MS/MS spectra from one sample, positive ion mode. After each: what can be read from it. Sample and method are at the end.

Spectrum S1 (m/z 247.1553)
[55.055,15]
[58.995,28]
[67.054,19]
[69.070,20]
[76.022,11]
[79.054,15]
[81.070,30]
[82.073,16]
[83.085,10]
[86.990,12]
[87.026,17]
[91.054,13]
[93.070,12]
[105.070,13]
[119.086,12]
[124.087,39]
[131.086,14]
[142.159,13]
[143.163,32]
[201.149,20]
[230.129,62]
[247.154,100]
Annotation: Best ion formula, uncertain: C12H24NO2S+. What was isolated is the M+1 isotope of that ion. Confidence 0.53. RT = 2.6 min

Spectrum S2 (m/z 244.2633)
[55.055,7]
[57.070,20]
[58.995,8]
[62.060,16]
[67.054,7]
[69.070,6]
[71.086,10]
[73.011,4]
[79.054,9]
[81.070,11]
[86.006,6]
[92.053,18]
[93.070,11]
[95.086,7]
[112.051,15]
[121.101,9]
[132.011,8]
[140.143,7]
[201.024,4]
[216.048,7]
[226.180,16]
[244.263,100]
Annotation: Best ion formula, uncertain: C15H34NO+. RT = 2.8 min

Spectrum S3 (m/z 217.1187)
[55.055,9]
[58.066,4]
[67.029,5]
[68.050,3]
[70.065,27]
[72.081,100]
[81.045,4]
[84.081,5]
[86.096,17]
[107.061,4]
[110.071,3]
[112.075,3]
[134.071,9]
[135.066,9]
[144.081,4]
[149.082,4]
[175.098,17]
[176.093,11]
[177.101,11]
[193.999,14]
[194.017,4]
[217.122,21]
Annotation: Best ion formula, uncertain: C10H13N6+. Confidence 0.77. RT = 3.7 min.
Possible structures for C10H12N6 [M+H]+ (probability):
N#CCN(CC#N)CCN(CC#N)CC#N: 42%
other: 58%
Annotated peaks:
m/z 55.055 C4H7+
m/z 67.029 C3H3N2+
m/z 70.065 C4H8N+
m/z 72.081 C4H10N+
m/z 84.081 C5H10N+
m/z 134.071 C7H8N3+ loss of C3H5N3
m/z 135.066 C6H7N4+ loss of C4H6N2
m/z 149.082 C7H9N4+ loss of C3H4N2
m/z 175.098 C9H11N4+ loss of CH2N2
m/z 176.093 C8H10N5+ loss of C2H3N
m/z 177.101 C8H11N5+•

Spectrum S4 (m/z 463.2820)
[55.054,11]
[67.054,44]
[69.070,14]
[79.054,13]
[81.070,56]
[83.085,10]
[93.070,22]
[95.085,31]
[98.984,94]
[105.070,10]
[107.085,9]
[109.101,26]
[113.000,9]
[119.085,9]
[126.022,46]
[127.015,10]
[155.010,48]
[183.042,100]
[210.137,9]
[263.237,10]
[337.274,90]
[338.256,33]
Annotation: [M+H]+ of C23H43O7P; a weak lead is CCCCCC=CCC=CCCCCCCCC(=O)OCC(O)COP(=O)(O)OCC or something close to it. Likely class: Glycerophospholipids. Confidence 0.59. RT = 4.7 min.
Possible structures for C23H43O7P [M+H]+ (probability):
CCCCCC=CCC=CCCCCCCCC(=O)OCC(O)COP(=O)(O)OCC: 59%
CCCCCC=CCC=CCCCCCCCC(=O)OC(CO)COP(=O)(O)OCC (in silico): 3%
other: 38%
Annotated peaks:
m/z 55.054 C4H7+
m/z 67.054 C5H7+
m/z 69.070 C5H9+
m/z 79.054 C6H7+
m/z 81.070 C6H9+
m/z 83.085 C6H11+
m/z 93.070 C7H9+
m/z 95.085 C7H11+
m/z 98.984 H4O4P+
m/z 105.070 C8H9+
m/z 107.085 C8H11+
m/z 109.101 C8H13+
m/z 113.000 CH6O4P+
m/z 119.085 C9H11+
m/z 127.015 C2H8O4P+
m/z 155.010 C3H8O5P+
m/z 183.042 C5H12O5P+
m/z 263.237 C18H31O+
m/z 337.274 C21H37O3+

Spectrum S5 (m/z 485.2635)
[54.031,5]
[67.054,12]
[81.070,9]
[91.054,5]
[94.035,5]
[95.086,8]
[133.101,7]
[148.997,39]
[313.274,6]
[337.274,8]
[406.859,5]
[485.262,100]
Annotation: [M+Na]+ of C23H43O7P; a weak lead is CCCCCC=CCC=CCCCCCCCC(=O)OCC(O)COP(=O)(O)OCC or something close to it. Likely class: Glycerophospholipids. Confidence 0.52. RT = 4.9 min.
Possible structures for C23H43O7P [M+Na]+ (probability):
CCCCCC=CCC=CCCCCCCCC(=O)OCC(O)COP(=O)(O)OCC: 38%
CCCCCC=CCC=CCCCCCCCC(=O)OCC(O)COP(=O)(OC)OC (in silico): 8%
other: 54%
Annotated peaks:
m/z 67.054 C5H7+
m/z 81.070 C6H9+
m/z 91.054 C7H7+
m/z 95.086 C7H11+
m/z 133.101 C10H13+
m/z 148.997 C2H7NaO4P+
m/z 313.274 C19H37O3+
m/z 337.274 C21H37O3+
m/z 485.262 C23H43NaO7P+ precursor

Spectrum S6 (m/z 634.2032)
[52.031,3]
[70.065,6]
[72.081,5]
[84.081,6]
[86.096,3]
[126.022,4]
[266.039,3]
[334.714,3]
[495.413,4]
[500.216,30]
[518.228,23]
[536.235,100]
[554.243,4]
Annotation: By mass alone: 84.081 C5H10N+, 72.081 C4H10N+, 70.065 C4H8N+. Formula: undetermined. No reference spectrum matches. RT = 5.9 min

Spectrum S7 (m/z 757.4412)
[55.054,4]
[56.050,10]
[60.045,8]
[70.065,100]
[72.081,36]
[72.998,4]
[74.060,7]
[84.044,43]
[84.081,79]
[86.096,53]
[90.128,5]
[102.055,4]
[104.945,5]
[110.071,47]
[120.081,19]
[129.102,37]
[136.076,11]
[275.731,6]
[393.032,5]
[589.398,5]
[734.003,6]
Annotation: By mass alone: 136.076 C8H10NO+, 129.102 C6H13N2O+, 120.081 C8H10N+, 110.071 C5H8N3+, 86.096 C5H12N+, 84.081 C5H10N+, 84.044 C4H6NO+, 74.060 C3H8NO+, 72.081 C4H10N+, 70.065 C4H8N+, 60.045 C2H6NO+, 56.050 C3H6N+. Often a marker: 120.081 (phenylalanine immonium), 110.071 (histidine immonium), 86.096 (leucine or isoleucine immonium); isomers are possible. Formula: undetermined. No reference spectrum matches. RT = 6.2 min

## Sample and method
Source: Mus musculus
MS platform: Q Exactive
Material: small intestine tissue
Treatment: uninfected control
Time: 12 days post infection
Setting: ileum
Distance from anus: 10 cm
Method: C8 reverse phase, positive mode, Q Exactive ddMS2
Health: healthy
Data set: Mice GIMap Small-Intestine Positive
Accession: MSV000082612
